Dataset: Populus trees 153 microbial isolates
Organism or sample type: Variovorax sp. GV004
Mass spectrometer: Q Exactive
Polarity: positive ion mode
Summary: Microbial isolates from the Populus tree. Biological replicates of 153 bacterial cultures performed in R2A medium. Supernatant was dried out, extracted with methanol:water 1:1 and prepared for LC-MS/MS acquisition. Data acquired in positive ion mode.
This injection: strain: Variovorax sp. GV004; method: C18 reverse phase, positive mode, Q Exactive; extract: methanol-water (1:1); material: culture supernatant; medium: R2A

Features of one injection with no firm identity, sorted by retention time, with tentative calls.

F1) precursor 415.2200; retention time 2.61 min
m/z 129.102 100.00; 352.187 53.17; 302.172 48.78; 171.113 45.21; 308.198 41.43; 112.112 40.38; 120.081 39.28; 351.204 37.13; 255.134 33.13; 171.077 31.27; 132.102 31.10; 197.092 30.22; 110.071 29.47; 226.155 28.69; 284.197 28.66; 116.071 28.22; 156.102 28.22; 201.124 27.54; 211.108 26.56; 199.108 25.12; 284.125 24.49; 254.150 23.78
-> Losses from the precursor: CH2O2 + H2O to 351.204. Low-mass fragments fit 171.113 C8H15N2O2+, 171.077 C7H11N2O3+, 156.102 C8H14NO2+, 132.102 C6H14NO2+, 116.071 C5H10NO2+, 112.112 C7H14N+, 110.071 C5H8N3+. Often a marker: 110.071 (histidine immonium); isomers are possible. Ranked ion formulas (unconfirmed): C18H31N4O7+, score 0.19. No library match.

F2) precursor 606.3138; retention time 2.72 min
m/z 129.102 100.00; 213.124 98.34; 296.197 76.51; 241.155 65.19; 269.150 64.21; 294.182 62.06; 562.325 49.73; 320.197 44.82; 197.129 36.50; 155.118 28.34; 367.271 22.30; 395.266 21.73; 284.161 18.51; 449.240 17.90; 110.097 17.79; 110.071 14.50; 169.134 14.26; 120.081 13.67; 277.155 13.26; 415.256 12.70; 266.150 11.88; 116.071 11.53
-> Tentative composition C29H44N5O9+.
Annotated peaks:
- 110.071 C5H8N3+
- 110.097 C7H12N+
- 116.071 C5H10NO2+
- 155.118 C8H15N2O+
- 169.134 C9H17N2O+
- 197.129 C10H17N2O2+
- 213.124 C10H17N2O3+
- 241.155 C12H21N2O3+
- 266.150 C13H20N3O3+
- 269.150 C13H21N2O4+
- 277.155 C15H21N2O3+
- 284.161 C13H22N3O4+
- 294.182 C15H24N3O3+
- 296.197 C15H26N3O3+
- 320.197 C17H26N3O3+
- 367.271 C19H35N4O3+
- 415.256 C19H35N4O6+
- 449.240 C22H33N4O6+
- 562.325 C28H44N5O7+ loss of CO2

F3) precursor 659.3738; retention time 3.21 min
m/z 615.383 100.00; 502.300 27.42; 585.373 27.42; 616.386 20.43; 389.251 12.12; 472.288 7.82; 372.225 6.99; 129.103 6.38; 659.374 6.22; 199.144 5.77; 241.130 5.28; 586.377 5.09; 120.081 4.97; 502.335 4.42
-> [M+Na]+ of C31H52N6O8; a weak lead is legonoxamine A, NCCCCCN(O)C(=O)CCC(=O)NCCCCCN(O)C(=O)CCC(=O)NCCCCCN(O)C(=O)Cc1ccccc1 or something close to it. This ion alone may not settle the call.
Annotated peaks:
- 199.144 C10H19N2O2+
- 241.130 C10H17N4O3+
- 502.300 C24H41N5NaO5+
- 585.373 C29H50N6NaO5+ loss of C2H2O3
- 615.383 C30H52N6NaO6+ loss of CO2
- 659.374 C31H52N6NaO8+ precursor
